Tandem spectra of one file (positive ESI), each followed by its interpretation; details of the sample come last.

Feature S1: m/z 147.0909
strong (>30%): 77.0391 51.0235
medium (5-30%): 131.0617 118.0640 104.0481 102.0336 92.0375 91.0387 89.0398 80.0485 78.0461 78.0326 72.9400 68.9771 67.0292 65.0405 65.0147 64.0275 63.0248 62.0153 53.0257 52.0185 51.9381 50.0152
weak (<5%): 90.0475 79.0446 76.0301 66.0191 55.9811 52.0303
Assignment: Ion C9H11N2+, likely [M+H]+ of C9H10N2; structure open. RT = 41 s.
Annotated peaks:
118.0640: C8H8N+ (CH3N lost)
104.0481: C7H6N+ (C2H5N lost)
102.0336: C7H4N+ (C2H7N lost)
89.0398: C7H5+ (C2H6N2 lost)
80.0485: C5H6N+ (C4H5N lost)
78.0326: C5H4N+ (C4H7N lost)
77.0391: C6H5+ (C3H6N2 lost)
67.0292: C3H3N2+ (C6H8 lost)
65.0147: C3HN2+ (C6H10 lost)
52.0185: C3H2N+ (C6H9N lost)
51.0235: C4H3+ (C5H8N2 lost)
Structure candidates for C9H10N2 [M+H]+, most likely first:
0.12 Dimethylbenzimidazole, Cc1cc2nc[nH]c2cc1C
0.88 none of these

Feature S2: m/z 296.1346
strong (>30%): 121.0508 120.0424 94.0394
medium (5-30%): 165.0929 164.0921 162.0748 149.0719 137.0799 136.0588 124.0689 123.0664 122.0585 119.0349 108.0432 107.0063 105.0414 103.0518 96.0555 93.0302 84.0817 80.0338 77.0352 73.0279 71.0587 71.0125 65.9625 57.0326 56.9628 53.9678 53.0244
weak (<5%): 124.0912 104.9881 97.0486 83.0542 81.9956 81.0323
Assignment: Likely N6,N6-Dimethyladenosine, CN(C)c1ncnc2c1ncn2C1OC(CO)C(O)C1O (C12H17N5O4, [M+H]+). RT = 44 s.
Annotated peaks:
164.0921: C7H10N5+ (*n1cnc2c(N(C)C)ncnc21)
162.0748: C6H12NO4+ (C6H6N4 lost)
149.0719: C8H9N2O+ (C4H9N3O3 lost)
137.0799: C5H13O4+ (C7H5N5 lost)
108.0432: C6H6NO+ (C6H12N4O3 lost)
96.0555: C4H6N3+
94.0394: C4H4N3+
84.0817: C5H10N+
81.0323: C5H5O+
80.0338: CH6NO3+
73.0279: C3H5O2+
71.0587: C3H7N2+
71.0125: C3H3O2+
57.0326: C3H5O+
Structure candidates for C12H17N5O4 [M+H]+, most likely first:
0.74 N6,N6-Dimethyladenosine, CN(C)c1ncnc2c1ncn2C1OC(CO)C(O)C1O
0.26 none of these

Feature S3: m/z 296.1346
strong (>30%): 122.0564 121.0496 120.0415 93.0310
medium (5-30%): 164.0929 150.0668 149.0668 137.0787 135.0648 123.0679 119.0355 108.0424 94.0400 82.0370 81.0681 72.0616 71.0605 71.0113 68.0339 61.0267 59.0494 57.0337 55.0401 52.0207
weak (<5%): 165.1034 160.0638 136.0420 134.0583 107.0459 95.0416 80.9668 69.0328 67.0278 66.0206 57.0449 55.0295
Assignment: Likely N6,N6-Dimethyladenosine, CN(C)c1ncnc2c1ncn2C1OC(CO)C(O)C1O (C12H17N5O4, [M+H]+). RT = 41 s.
Annotated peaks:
164.0929: C7H10N5+ (*n1cnc2c(N(C)C)ncnc21)
150.0668: C7H8N3O+ (C5H10N2O3 lost)
119.0355: C5H3N4+ (C7H15NO4 lost)
94.0400: C4H4N3+
81.0681: C6H9+
71.0605: C3H7N2+
69.0328: C4H5O+
67.0278: C3H3N2+
59.0494: C3H7O+
57.0449: C2H5N2+
57.0337: C3H5O+
55.0295: C2H3N2+
Structure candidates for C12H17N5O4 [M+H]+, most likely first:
0.75 N6,N6-Dimethyladenosine, CN(C)c1ncnc2c1ncn2C1OC(CO)C(O)C1O
0.25 none of these

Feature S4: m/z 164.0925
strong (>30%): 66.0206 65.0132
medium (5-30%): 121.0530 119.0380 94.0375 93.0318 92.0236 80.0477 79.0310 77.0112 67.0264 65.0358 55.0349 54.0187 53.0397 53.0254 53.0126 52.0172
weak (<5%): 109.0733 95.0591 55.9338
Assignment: Likely 6-dimethylaminopurine, CN(C)c1ncnc2nc[nH]c12 (C7H9N5, [M+H]+). RT = 40 s.
Annotated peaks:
92.0236: C4H2N3+ (C3H8N2 lost)
80.0477: C5H6N+ (C2H4N4 lost)
65.0132: C3HN2+ (C4H9N3 lost)
53.0397: C4H5+ (C3H5N5 lost)
53.0126: C2HN2+ (C5H9N3 lost)
52.0172: C3H2N+ (C4H8N4 lost)
Structure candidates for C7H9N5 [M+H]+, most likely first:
0.86 6-dimethylaminopurine, CN(C)c1ncnc2nc[nH]c12
0.14 none of these

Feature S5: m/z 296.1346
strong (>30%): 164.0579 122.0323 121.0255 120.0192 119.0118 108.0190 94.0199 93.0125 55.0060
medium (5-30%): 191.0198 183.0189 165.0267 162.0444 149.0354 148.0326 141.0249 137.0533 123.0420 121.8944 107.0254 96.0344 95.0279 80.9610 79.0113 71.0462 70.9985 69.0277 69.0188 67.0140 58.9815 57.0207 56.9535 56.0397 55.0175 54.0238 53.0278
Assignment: Likely N6,N6-Dimethyladenosine, CN(C)c1ncnc2c1ncn2C1OC(CO)C(O)C1O (C12H17N5O4, [M+H]+). A better scan would help confirm this. RT = 46 s.
Annotated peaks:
121.0255: C2H5N2O4+ (C10H13N3 lost)
108.0190: C4H2N3O+ (C8H16N2O3 lost)
55.0175: C3H3O+
Structure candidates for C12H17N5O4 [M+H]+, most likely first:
0.73 N6,N6-Dimethyladenosine, CN(C)c1ncnc2c1ncn2C1OC(CO)C(O)C1O
0.27 none of these

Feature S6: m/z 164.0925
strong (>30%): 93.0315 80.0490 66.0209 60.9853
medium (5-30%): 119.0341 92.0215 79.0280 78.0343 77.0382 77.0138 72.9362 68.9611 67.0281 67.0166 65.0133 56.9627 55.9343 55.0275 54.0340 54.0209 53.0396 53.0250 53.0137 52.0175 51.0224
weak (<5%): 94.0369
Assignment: Tentatively 6-dimethylaminopurine, CN(C)c1ncnc2nc[nH]c12 (C7H9N5, [M+H]+). RT = 46 s.
Annotated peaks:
119.0341: C5H3N4+ (C2H7N lost)
80.0490: C5H6N+ (C2H4N4 lost)
79.0280: C4H3N2+ (C3H7N3 lost)
78.0343: C5H4N+ (C2H6N4 lost)
77.0138: C4HN2+ (C3H9N3 lost)
67.0281: C3H3N2+ (C4H7N3 lost)
65.0133: C3HN2+ (C4H9N3 lost)
55.0275: C2H3N2+ (C5H7N3 lost)
54.0340: C3H4N+ (C4H6N4 lost)
53.0396: C4H5+ (C3H5N5 lost)
53.0137: C2HN2+ (C5H9N3 lost)
52.0175: C3H2N+ (C4H8N4 lost)
51.0224: C4H3+ (C3H7N5 lost)
Structure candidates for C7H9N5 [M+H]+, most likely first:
0.61 6-dimethylaminopurine, CN(C)c1ncnc2nc[nH]c12
0.39 none of these

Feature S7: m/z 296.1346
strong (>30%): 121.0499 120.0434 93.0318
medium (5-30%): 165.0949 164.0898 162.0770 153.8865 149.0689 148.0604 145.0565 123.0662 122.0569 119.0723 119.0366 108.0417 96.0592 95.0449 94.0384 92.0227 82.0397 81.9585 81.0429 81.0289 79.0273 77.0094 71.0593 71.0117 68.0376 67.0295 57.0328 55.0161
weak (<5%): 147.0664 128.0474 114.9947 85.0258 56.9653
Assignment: Likely N6,N6-Dimethyladenosine, CN(C)c1ncnc2c1ncn2C1OC(CO)C(O)C1O (C12H17N5O4, [M+H]+). RT = 45 s.
Annotated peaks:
147.0664: C7H7N4+ (C5H11NO4 lost)
120.0434: C7H6NO+ (C5H12N4O3 lost)
94.0384: C4H4N3+
92.0227: C4H2N3+
82.0397: C3H4N3+
81.0429: C4H5N2+
79.0273: C4H3N2+
71.0593: C3H7N2+
71.0117: C3H3O2+
67.0295: C3H3N2+
57.0328: C3H5O+
Structure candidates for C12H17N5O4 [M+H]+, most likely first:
0.75 N6,N6-Dimethyladenosine, CN(C)c1ncnc2c1ncn2C1OC(CO)C(O)C1O
0.25 none of these

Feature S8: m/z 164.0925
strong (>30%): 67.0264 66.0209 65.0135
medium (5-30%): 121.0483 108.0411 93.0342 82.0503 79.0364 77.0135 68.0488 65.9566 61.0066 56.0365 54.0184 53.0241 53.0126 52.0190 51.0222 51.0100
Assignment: Tentatively 6-dimethylaminopurine, CN(C)c1ncnc2nc[nH]c12 (C7H9N5, [M+H]+). RT = 42 s.
Annotated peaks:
77.0135: C4HN2+ (C3H9N3 lost)
68.0488: C4H6N+ (C3H4N4 lost)
65.0135: C3HN2+ (C4H9N3 lost)
53.0126: C2HN2+ (C5H9N3 lost)
52.0190: C3H2N+ (C4H8N4 lost)
51.0222: C4H3+ (C3H7N5 lost)
Structure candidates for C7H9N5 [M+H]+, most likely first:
0.55 6-dimethylaminopurine, CN(C)c1ncnc2nc[nH]c12
0.45 none of these

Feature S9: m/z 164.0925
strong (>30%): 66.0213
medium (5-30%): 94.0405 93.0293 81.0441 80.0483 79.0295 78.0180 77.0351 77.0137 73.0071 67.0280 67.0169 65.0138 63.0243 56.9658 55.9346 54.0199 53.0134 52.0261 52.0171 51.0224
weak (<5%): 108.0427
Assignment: Likely 6-dimethylaminopurine, CN(C)c1ncnc2nc[nH]c12 (C7H9N5, [M+H]+). RT = 45 s.
Annotated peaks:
94.0405: C4H4N3+ (C3H6N2 lost)
81.0441: C4H5N2+ (C3H5N3 lost)
80.0483: C5H6N+ (C2H4N4 lost)
79.0295: C4H3N2+ (C3H7N3 lost)
77.0137: C4HN2+ (C3H9N3 lost)
67.0280: C3H3N2+ (C4H7N3 lost)
65.0138: C3HN2+ (C4H9N3 lost)
53.0134: C2HN2+ (C5H9N3 lost)
52.0171: C3H2N+ (C4H8N4 lost)
51.0224: C4H3+ (C3H7N5 lost)
Structure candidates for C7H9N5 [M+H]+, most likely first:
0.77 6-dimethylaminopurine, CN(C)c1ncnc2nc[nH]c12
0.05 N,N-dimethylpurin-4-amine, CN(C)C12N=CN=CC1=NC=N2
0.18 none of these

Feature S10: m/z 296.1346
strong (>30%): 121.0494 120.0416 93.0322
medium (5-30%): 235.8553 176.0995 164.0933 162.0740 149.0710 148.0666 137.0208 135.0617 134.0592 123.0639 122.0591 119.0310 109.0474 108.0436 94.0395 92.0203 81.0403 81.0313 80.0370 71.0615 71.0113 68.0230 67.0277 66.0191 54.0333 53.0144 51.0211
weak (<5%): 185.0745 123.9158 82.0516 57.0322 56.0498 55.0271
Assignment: Likely N6,N6-Dimethyladenosine, CN(C)c1ncnc2c1ncn2C1OC(CO)C(O)C1O (C12H17N5O4, [M+H]+). RT = 45 s.
Annotated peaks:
164.0933: C7H10N5+ (*n1cnc2c(N(C)C)ncnc21)
149.0710: C8H9N2O+ (C4H9N3O3 lost)
134.0592: C8H8NO+ (C4H10N4O3 lost)
122.0591: C7H8NO+ (C5H10N4O3 lost)
108.0436: C6H6NO+ (C6H12N4O3 lost)
94.0395: C4H4N3+
93.0322: C6H5O+
71.0615: C3H7N2+
67.0277: C3H3N2+
57.0322: C3H5O+
56.0498: C3H6N+
54.0333: C3H4N+
53.0144: C2HN2+
51.0211: C4H3+
Structure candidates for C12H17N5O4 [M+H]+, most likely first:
0.74 N6,N6-Dimethyladenosine, CN(C)c1ncnc2c1ncn2C1OC(CO)C(O)C1O
0.26 none of these

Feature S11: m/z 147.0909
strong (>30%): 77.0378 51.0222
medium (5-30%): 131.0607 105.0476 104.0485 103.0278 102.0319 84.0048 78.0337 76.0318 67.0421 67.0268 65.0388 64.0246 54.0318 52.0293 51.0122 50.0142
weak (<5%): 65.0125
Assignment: Tentatively Dimethylbenzimidazole, Cc1cc2nc[nH]c2cc1C (C9H10N2, [M+H]+). RT = 42 s.
Annotated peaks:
131.0607: C8H7N2+ (CH4 lost)
104.0485: C7H6N+ (C2H5N lost)
102.0319: C7H4N+ (C2H7N lost)
78.0337: C5H4N+ (C4H7N lost)
77.0378: C6H5+ (C3H6N2 lost)
65.0388: C5H5+ (C4H6N2 lost)
51.0222: C4H3+ (C5H8N2 lost)
Structure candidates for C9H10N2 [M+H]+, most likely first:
0.69 Dimethylbenzimidazole, Cc1cc2nc[nH]c2cc1C
0.31 none of these

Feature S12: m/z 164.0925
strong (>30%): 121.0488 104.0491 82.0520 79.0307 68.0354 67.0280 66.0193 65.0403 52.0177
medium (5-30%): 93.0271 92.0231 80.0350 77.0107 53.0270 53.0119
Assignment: Likely 6-dimethylaminopurine, CN(C)c1ncnc2nc[nH]c12 (C7H9N5, [M+H]+). Likely class: Imidazopyrimidines. RT = 43 s.
Annotated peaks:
121.0488: C5H5N4+ (C2H5N lost)
92.0231: C4H2N3+ (C3H8N2 lost)
67.0280: C3H3N2+ (C4H7N3 lost)
53.0119: C2HN2+ (C5H9N3 lost)
52.0177: C3H2N+ (C4H8N4 lost)
Structure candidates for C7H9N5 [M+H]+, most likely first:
0.78 6-dimethylaminopurine, CN(C)c1ncnc2nc[nH]c12
0.22 none of these

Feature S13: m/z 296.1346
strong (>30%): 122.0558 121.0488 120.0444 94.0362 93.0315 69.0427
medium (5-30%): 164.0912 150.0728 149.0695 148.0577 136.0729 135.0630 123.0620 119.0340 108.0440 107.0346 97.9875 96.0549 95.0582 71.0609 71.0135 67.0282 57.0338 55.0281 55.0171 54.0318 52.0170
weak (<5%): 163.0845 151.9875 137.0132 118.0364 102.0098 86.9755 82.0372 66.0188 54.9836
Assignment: Likely N6,N6-Dimethyladenosine, CN(C)c1ncnc2c1ncn2C1OC(CO)C(O)C1O (C12H17N5O4, [M+H]+). RT = 43 s.
Annotated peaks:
149.0695: C8H9N2O+ (C4H9N3O3 lost)
120.0444: C7H6NO+ (C5H12N4O3 lost)
108.0440: C6H6NO+ (C6H12N4O3 lost)
97.9875: C3NO3+ (C9H18N4O lost)
96.0549: C4H6N3+
71.0609: C3H7N2+
71.0135: C3H3O2+
67.0282: C3H3N2+
57.0338: C3H5O+
55.0281: C2H3N2+
55.0171: C3H3O+
52.0170: C3H2N+
Structure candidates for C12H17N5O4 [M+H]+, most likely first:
0.76 N6,N6-Dimethyladenosine, CN(C)c1ncnc2c1ncn2C1OC(CO)C(O)C1O
0.24 none of these

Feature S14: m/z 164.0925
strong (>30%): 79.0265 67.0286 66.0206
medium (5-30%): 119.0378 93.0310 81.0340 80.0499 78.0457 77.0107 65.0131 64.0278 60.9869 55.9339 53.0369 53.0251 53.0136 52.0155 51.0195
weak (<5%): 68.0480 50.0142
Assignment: Tentatively 6-dimethylaminopurine, CN(C)c1ncnc2nc[nH]c12 (C7H9N5, [M+H]+). RT = 44 s.
Annotated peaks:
80.0499: C5H6N+ (C2H4N4 lost)
67.0286: C3H3N2+ (C4H7N3 lost)
65.0131: C3HN2+ (C4H9N3 lost)
53.0369: C4H5+ (C3H5N5 lost)
53.0136: C2HN2+ (C5H9N3 lost)
Structure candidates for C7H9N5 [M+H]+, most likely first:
0.68 6-dimethylaminopurine, CN(C)c1ncnc2nc[nH]c12
0.32 none of these

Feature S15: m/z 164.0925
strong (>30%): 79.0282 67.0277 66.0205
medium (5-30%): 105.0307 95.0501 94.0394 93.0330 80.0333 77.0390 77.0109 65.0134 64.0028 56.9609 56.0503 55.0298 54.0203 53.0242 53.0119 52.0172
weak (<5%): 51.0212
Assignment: Likely 6-dimethylaminopurine, CN(C)c1ncnc2nc[nH]c12 (C7H9N5, [M+H]+). RT = 42 s.
Annotated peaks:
94.0394: C4H4N3+ (C3H6N2 lost)
79.0282: C4H3N2+ (C3H7N3 lost)
67.0277: C3H3N2+ (C4H7N3 lost)
65.0134: C3HN2+ (C4H9N3 lost)
56.0503: C3H6N+ (C4H4N4 lost)
55.0298: C2H3N2+ (C5H7N3 lost)
53.0119: C2HN2+ (C5H9N3 lost)
52.0172: C3H2N+ (C4H8N4 lost)
Structure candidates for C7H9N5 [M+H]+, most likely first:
0.86 6-dimethylaminopurine, CN(C)c1ncnc2nc[nH]c12
0.14 none of these

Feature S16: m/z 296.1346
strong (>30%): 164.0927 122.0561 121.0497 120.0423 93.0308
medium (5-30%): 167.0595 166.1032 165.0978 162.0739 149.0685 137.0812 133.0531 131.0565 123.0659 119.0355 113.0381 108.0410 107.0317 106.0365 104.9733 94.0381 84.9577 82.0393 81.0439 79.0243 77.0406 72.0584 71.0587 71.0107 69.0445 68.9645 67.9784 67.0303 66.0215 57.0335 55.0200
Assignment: Likely N6,N6-Dimethyladenosine, CN(C)c1ncnc2c1ncn2C1OC(CO)C(O)C1O (C12H17N5O4, [M+H]+). RT = 42 s.
Annotated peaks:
167.0595: C11H7N2+ (CH11N3O4 lost)
164.0927: C7H10N5+ (*n1cnc2c(N(C)C)ncnc21)
119.0355: C5H3N4+ (C7H15NO4 lost)
113.0381: C9H5+ (C3H13N5O4 lost)
94.0381: C4H4N3+
82.0393: C3H4N3+
81.0439: C4H5N2+
71.0587: C3H7N2+
69.0445: C3H5N2+
67.0303: C3H3N2+
57.0335: C3H5O+
Structure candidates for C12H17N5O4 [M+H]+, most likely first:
0.75 N6,N6-Dimethyladenosine, CN(C)c1ncnc2c1ncn2C1OC(CO)C(O)C1O
0.25 none of these

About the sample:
Source: Antarctic bacteria
Mass spectrometer: Agilent QTOF
Medium: YES
Title: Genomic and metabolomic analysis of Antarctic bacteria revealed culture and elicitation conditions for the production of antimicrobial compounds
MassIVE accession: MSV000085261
